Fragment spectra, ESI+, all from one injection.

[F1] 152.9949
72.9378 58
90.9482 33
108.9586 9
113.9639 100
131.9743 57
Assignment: Reads as inorganic or metal-containing ion. RT 0.2 min.

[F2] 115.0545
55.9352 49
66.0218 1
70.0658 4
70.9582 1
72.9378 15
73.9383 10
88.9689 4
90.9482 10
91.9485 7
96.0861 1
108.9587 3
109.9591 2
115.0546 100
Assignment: Reads as inorganic or metal-containing ion. RT 0.9 min.

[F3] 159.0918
55.9351 5
76.9334 9
94.9439 5
115.0543 3 C9H7+ loss of CH4N2
117.0576 3
117.9597 25
128.9507 5
130.0657 10 C9H8N+ loss of CH3N
132.0808 65 C9H10N+ loss of HCN
135.9450 3
135.9697 10
142.0651 9 C10H8N+ loss of NH3
146.9617 3
159.0918 100 C10H11N2+ (precursor)
Assignment: Best ion formula, uncertain: C10H11N2+. The call may need more than this one scan. RT 3.0 min.
Possible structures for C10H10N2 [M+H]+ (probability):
0.11 1,2,3,4-tetrahydropyrrolo[2,3-b]indole, c1ccc2c3c([nH]c2c1)NCC3
0.89 something else

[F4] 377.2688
95.0860 8 C7H11+
105.0703 15 C8H9+
121.1014 11 C9H13+
133.1013 17 C10H13+
145.1009 14 C11H13+
147.1169 9 C11H15+
159.1168 40 C12H15+
161.1326 16 C12H17+
173.1328 8 C13H17+
199.1480 12 C15H19+
281.2270 11 C21H29+ loss of C2H8O4
323.2368 27 C23H31O+ loss of 3 H2O
341.2473 100 C23H33O2+ loss of 2 H2O
359.2576 48
Assignment: Tentatively Norcholic acid, CC(CC(=O)O)C1CCC2C3C(O)CC4CC(O)CCC4(C)C3CC(O)C12C (C23H38O5, [M+H-H2O]+). RT 4.3 min.
Possible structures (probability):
0.57 Norcholic acid, CC(CC(=O)O)C1CCC2C3C(O)CC4CC(O)CCC4(C)C3CC(O)C12C as [M+H-H2O]+
0.06 Noravicholic acid, CC(CC(=O)O)C1C(O)CC2C3C(O)CC4CC(O)CCC4(C)C3CCC21C as [M+H-H2O]+
0.05 CC(CC(=O)O)C1CCC2C3C=CC4CC(O)CCC4(C)C3CC(O)C12C as [M+H]+
0.03 Norhyocholic acid, CC(CC(=O)O)C1CCC2C3C(O)C(O)C4CC(O)CCC4(C)C3CCC12C as [M+H-H2O]+
0.29 something else

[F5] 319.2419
95.0857 5 C7H11+
107.0857 6 C8H11+
109.1014 5 C8H13+
135.0803 5
157.1015 5 C12H13+
159.1174 9 C12H15+
173.1324 5 C13H17+
195.1172 7 C15H15+
209.1324 13 C16H17+
211.1493 8 C16H19+
223.1482 15 C17H19+ loss of C7H12
249.1638 5 C19H21+ loss of C5H10
263.1796 9 C20H23+ loss of C4H8
319.2423 100 C24H31+ (precursor)
Assignment: Best ion formula, uncertain: C24H31+. RT 4.7 min.

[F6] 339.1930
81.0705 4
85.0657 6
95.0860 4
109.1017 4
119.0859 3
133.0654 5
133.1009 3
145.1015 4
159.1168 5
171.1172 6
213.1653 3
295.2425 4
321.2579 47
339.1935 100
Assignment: Best ion formula, uncertain: C20H28NaO3+. This scan alone may not settle the call. RT 5.7 min.

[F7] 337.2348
55.0551 13 C4H7+
57.0342 8 C3H5O+
67.0549 30 C5H7+
69.0706 20 C5H9+
79.0548 9 C6H7+
81.0705 37 C6H9+
83.0862 13 C6H11+
93.0704 11 C7H9+
95.0861 36 C7H11+
97.1017 7 C7H13+
107.0858 9 C8H11+
109.1016 12 C8H13+
121.1012 7 C9H13+
337.2349 100 C18H34NaO4+ (precursor)
Assignment: Best ion formula, uncertain: C18H34NaO4+. RT 5.9 min.

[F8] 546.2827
60.0452 20 C2H6NO+
67.0549 16 C5H7+
81.0705 18 C6H9+
88.0399 100 C3H6NO2+
91.0546 17 C7H7+
93.0701 17 C7H9+
95.0861 16 C7H11+
98.9846 23 H4O4P+
105.0701 16 C8H9+
106.0503 56 C3H8NO3+
119.0855 17 C9H11+
133.1012 21 C10H13+
269.2271 21 C20H29+
361.2735 42 C23H37O3+
Assignment: Tentatively the lipid LPS 20:4 (C26H44NO9P, [M+H]+). RT 6.0 min.

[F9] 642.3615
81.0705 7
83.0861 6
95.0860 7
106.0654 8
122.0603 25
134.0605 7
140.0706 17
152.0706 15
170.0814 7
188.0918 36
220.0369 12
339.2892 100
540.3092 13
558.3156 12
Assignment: Small ions: 170.0814 C8H12NO3+, 152.0706 C8H10NO2+, 140.0706 C7H10NO2+, 122.0603 C7H8NO+, 106.0654 C7H8N+, 95.0860 C7H11+, 83.0861 C6H11+, 81.0705 C6H9+. RT 6.2 min.

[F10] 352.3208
57.0707 40 C4H9+
67.0549 56 C5H7+
69.0706 15 C5H9+
81.0705 100 C6H9+
83.0861 19 C6H11+
95.0860 89 C7H11+
97.1018 14 C7H13+
109.1016 85 C8H13+
121.1019 16 C9H13+
123.1169 43 C9H15+
127.1117 28 C8H15O+
317.2835 14
335.2942 86 C22H39O2+ loss of NH3
352.3204 14 C22H42NO2+ (precursor)
Assignment: Tentatively the lipid FA 22:3 (C22H38O2, [M+NH4]+). RT 7.5 min.

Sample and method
Study organism: Mus musculus
MS platform: Q Exactive
Study design: Serum from mice infected with lymphocytic choriomeningitis virus (LCMV) was profiled by untargeted LC-MS/MS. Runs include infected serum samples plus blanks, washes and standard mixes.
Sample metadata: method: C18 RP UHPLC, Q Exactive, positive mode
Data set: Lab Serum Samples 11122019
MassIVE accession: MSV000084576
